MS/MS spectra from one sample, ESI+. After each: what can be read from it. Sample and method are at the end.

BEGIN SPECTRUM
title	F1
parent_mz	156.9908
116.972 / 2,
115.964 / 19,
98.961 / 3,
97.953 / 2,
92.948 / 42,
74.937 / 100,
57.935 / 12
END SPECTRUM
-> Likely inorganic or metal-containing ion. (p = 0.80). Elutes at 771 s.

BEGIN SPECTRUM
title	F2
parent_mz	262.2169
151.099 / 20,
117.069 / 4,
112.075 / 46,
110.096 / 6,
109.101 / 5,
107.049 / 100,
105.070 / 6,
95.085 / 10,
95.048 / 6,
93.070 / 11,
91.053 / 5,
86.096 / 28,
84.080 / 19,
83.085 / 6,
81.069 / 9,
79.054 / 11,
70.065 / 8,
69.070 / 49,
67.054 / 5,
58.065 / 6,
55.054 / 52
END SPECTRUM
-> A weak lead: FA 12:3 amide of piperidine, C17H27NO, [M+H]+. (p = 0.66). Elutes at 776 s.
Fragment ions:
55.054 C4H7+
58.065 C3H8N+
67.054 C5H7+
69.070 C5H9+
70.065 C4H8N+
79.054 C6H7+
81.069 C6H9+
83.085 C6H11+
84.080 C5H10N+
86.096 C5H12N+
91.053 C7H7+
93.070 C7H9+
95.048 C6H7O+
95.085 C7H11+
105.070 C8H9+
107.049 C7H7O+
109.101 C8H13+
110.096 C7H12N+
112.075 C6H10NO+
117.069 C9H9+
151.099 C9H13NO+•

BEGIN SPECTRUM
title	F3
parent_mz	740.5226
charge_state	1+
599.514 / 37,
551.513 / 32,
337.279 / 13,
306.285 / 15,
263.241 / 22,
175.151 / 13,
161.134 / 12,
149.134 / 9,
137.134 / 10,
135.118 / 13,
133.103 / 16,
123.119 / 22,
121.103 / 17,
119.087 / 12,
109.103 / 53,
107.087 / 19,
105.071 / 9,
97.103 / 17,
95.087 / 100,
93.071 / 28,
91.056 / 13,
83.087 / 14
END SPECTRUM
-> Ion formula C41H75NO8P+; adduct and structure open. Elutes at 776 s.

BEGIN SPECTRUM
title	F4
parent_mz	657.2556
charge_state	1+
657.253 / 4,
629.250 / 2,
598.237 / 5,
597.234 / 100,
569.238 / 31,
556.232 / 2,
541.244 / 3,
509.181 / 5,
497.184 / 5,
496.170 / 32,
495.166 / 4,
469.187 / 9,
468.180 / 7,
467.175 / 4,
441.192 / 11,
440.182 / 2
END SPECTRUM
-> Ion C35H37N4O9+, likely [M+H]+ of C35H36N4O9; structure open. Class: Tetrapyrroles and derivatives. (p = 0.72). Elutes at 777 s.
Fragment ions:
441.192 C26H25N4O3+
468.180 C29H26NO5+
469.187 C27H25N4O4+
495.166 C28H23N4O5+
496.170 C25H26N3O8+
569.238 C32H33N4O6+
597.234 C33H33N4O7+
657.253 C35H37N4O9+ precursor

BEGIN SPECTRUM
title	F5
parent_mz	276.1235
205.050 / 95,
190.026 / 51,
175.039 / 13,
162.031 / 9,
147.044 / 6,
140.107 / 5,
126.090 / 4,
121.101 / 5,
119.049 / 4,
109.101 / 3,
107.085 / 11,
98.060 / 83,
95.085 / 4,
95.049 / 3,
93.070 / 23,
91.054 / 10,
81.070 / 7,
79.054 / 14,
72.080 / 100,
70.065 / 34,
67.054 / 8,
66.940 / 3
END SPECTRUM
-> [M+H]+ of C15H17NO4; a weak lead is COc1cc2c(cc1C=CC(=O)N1CCCC1)OCO2 or something close to it. Class: Benzodioxoles. (p = 0.51). Elutes at 777 s.
Chance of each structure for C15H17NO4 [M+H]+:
0.43 COc1cc2c(cc1C=CC(=O)N1CCCC1)OCO2
0.57 not listed
Fragment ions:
67.054 C5H7+
70.065 C4H8N+
72.080 C4H10N+
79.054 C6H7+
81.070 C6H9+
91.054 C7H7+
93.070 C7H9+
95.085 C7H11+
98.060 C5H8NO+
107.085 C8H11+
121.101 C9H13+
126.090 C7H12NO+
140.107 C8H14NO+
147.044 C9H7O2+
175.039 C10H7O3+
190.026 C10H6O4+•
205.050 C11H9O4+

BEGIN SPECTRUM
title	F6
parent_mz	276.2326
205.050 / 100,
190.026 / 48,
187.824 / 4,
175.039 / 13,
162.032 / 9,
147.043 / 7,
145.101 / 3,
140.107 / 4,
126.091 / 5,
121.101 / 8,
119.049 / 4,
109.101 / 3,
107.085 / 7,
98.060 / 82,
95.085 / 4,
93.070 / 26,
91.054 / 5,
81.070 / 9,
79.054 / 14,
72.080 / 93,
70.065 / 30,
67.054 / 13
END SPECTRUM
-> Ion formula C18H30NO+; adduct and structure open. (p = 0.96). Elutes at 778 s.
Fragment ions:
67.054 C5H7+
70.065 C4H8N+
72.080 C4H10N+
79.054 C6H7+
81.070 C6H9+
91.054 C7H7+
93.070 C7H9+
95.085 C7H11+
98.060 C5H8NO+
107.085 C8H11+
121.101 C9H13+
126.091 C7H12NO+
140.107 C8H14NO+

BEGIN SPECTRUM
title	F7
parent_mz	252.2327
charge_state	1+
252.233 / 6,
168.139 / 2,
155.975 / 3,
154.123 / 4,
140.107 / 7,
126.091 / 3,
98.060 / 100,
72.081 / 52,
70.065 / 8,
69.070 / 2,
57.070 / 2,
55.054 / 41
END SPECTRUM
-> A weak lead: FA 12:1 amide of pyrrolidine, C16H29NO, [M+H]+. (p = 0.61). Elutes at 778 s.
Fragment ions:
55.054 C4H7+
70.065 C4H8N+
72.081 C4H10N+
98.060 C5H8NO+
140.107 C8H14NO+
252.233 C16H30NO+ precursor

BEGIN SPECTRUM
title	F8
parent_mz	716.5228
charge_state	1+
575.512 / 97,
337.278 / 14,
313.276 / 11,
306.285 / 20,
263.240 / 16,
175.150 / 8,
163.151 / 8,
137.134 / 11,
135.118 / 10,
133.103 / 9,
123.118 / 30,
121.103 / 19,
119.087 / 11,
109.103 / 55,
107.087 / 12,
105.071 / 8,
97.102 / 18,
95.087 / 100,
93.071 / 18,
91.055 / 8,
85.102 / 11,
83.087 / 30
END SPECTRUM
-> Ion formula C39H75NO8P+; adduct and structure open. Elutes at 781 s.

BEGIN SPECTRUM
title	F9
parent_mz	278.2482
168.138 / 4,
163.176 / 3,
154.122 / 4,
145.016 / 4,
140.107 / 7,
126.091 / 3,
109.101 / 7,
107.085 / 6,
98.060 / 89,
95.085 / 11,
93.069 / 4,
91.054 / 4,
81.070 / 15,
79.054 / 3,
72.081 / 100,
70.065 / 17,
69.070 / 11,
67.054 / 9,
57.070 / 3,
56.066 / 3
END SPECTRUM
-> Probably FA 14:2 amide of pyrrolidine, C18H31NO, as [M+H]+. (p = 0.81). Elutes at 786 s.
Fragment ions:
67.054 C5H7+
69.070 C5H9+
70.065 C4H8N+
72.081 C4H10N+
81.070 C6H9+
91.054 C7H7+
95.085 C7H11+
98.060 C5H8NO+
107.085 C8H11+
109.101 C8H13+
140.107 C8H14NO+
154.122 C9H16NO+

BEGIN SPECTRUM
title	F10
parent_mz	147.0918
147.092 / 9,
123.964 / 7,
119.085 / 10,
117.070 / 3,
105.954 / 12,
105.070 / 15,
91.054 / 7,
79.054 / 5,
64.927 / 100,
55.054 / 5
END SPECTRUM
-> Ion formula C9H11N2+; adduct and structure open. This scan alone may not settle the call. Much of the strong signal is not assigned to this ion. Elutes at 790 s.

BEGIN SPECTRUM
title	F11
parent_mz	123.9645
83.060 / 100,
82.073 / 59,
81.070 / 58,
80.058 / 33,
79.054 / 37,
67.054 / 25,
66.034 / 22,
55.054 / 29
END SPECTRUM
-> No annotation. Elutes at 799 s.

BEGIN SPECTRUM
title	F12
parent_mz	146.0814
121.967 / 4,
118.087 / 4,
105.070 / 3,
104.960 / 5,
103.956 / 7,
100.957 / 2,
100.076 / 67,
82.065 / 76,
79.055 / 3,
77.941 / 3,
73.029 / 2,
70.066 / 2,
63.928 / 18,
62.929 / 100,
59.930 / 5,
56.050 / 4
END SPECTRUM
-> Best ion formula, uncertain: C6H12NO3+. The call may need more than this one scan. (p = 0.81). Elutes at 799 s.
Chance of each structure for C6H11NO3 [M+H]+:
0.44 CN1CC(O)CC1C(=O)O
0.05 O=C(O)C1CCC(O)CN1
0.03 (4-hydroxy-1-methylpyrrolidin-2-yl) formate, CN1CC(O)CC1OC=O
0.48 not listed
Fragment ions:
56.050 C3H6N+
82.065 C5H8N+
100.076 C5H10NO+

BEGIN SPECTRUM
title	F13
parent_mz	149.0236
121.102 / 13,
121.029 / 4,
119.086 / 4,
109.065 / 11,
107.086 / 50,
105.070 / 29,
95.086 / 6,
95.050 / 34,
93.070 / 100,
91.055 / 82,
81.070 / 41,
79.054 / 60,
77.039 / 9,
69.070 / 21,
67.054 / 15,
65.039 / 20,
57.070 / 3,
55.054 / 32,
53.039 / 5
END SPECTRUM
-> Best ion formula, uncertain: C8H5O3+. Much of the strong signal is not assigned to this ion. Elutes at 800 s.

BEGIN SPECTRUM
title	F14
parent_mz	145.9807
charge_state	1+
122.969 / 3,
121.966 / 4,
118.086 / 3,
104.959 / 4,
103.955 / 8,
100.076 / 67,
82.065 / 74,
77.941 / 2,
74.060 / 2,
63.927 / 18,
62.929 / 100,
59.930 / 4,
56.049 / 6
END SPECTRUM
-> Likely inorganic or metal-containing ion. (p = 0.80). Elutes at 800 s.

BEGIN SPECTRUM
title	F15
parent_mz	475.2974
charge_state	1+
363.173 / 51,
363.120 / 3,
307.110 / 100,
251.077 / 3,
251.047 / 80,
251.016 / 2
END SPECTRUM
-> Ion formula C28H44O4P+; adduct and structure open. Class: Organic phosphoric acids and derivatives. (p = 1.00). Elutes at 811 s.
Fragment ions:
251.047 C12H12O4P+
363.173 C20H28O4P+

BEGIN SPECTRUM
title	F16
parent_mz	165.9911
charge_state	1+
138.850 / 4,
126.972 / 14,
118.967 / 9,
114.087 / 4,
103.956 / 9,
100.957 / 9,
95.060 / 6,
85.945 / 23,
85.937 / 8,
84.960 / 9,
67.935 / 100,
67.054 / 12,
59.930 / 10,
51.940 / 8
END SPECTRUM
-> Likely inorganic or metal-containing ion. (p = 0.80). Elutes at 812 s.

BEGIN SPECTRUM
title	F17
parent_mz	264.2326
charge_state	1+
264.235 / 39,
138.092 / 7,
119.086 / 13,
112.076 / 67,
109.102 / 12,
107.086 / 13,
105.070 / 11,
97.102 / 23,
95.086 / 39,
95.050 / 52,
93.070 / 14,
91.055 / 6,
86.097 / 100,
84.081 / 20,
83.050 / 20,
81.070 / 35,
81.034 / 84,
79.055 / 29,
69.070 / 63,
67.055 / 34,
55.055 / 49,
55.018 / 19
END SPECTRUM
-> A weak lead: FA 12:2 amide of piperidine, C17H29NO, [M+H]+. (p = 0.73). Elutes at 812 s.
Fragment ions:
55.018 C3H3O+
55.055 C4H7+
67.055 C5H7+
69.070 C5H9+
79.055 C6H7+
81.034 C5H5O+
81.070 C6H9+
83.050 C5H7O+
84.081 C5H10N+
86.097 C5H12N+
91.055 C7H7+
93.070 C7H9+
95.050 C6H7O+
95.086 C7H11+
97.102 C7H13+
105.070 C8H9+
107.086 C8H11+
109.102 C8H13+
112.076 C6H10NO+
119.086 C9H11+
264.235 C17H30NO+ precursor

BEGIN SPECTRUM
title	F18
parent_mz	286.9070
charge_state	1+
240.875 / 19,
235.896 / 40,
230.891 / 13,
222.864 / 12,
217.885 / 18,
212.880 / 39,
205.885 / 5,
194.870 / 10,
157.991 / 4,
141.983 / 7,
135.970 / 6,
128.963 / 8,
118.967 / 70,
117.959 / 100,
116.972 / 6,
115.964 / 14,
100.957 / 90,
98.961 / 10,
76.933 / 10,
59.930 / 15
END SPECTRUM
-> Likely inorganic or metal-containing ion. (p = 0.80). Elutes at 818 s.

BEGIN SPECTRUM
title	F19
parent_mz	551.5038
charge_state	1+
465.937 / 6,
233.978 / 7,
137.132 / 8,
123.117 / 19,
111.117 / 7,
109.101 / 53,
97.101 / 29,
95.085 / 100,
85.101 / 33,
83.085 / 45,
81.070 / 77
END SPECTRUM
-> Best ion formula, uncertain: C35H67O4+. Class: Glycerolipids. (p = 0.70). Elutes at 827 s.
Fragment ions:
81.070 C6H9+
83.085 C6H11+
85.101 C6H13+
95.085 C7H11+
97.101 C7H13+
109.101 C8H13+
111.117 C8H15+
123.117 C9H15+
137.132 C10H17+

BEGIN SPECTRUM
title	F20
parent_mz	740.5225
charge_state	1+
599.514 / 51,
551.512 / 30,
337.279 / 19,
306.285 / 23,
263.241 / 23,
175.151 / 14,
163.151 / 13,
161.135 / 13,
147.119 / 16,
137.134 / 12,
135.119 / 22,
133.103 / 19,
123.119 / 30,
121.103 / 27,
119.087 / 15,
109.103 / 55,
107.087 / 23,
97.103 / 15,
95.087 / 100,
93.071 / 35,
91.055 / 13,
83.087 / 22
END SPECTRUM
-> Ion formula C41H75NO8P+; adduct and structure open. Elutes at 841 s.

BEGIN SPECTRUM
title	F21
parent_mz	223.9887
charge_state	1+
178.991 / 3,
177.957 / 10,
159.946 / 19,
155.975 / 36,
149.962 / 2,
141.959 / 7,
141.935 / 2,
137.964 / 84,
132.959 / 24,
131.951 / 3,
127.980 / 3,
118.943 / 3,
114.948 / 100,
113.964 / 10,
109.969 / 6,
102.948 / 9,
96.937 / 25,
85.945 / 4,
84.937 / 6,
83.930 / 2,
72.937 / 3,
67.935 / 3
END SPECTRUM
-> Likely inorganic or metal-containing ion. (p = 0.80). Elutes at 845 s.

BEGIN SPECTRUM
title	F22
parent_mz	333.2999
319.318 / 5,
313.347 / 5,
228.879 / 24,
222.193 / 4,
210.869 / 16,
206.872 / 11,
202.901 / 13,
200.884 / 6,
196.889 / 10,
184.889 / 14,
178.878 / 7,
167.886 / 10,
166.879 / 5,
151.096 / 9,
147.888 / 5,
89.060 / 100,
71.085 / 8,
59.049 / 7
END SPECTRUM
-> [M+H]+ of C19H40O4; a weak lead is 2-[2-(2-tridecoxyethoxy)ethoxy]ethanol, CCCCCCCCCCCCCOCCOCCOCCO or something close to it. Class: Organooxygen compounds. (p = 0.66). Elutes at 870 s.
Chance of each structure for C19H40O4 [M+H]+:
0.66 2-[2-(2-tridecoxyethoxy)ethoxy]ethanol, CCCCCCCCCCCCCOCCOCCOCCO
0.34 not listed
Fragment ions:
59.049 C3H7O+
71.085 C5H11+
151.096 C6H15O4+

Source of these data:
Organism: Piper
Mass spectrometer: Orbitrap ID-X
Preparation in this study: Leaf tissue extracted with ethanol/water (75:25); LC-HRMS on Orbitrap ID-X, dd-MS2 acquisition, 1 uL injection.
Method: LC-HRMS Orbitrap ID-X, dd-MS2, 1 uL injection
Extract: ethanol/water 75:25
Material: leaf
Study: Piper Plants LC-HRMS Screening
MassIVE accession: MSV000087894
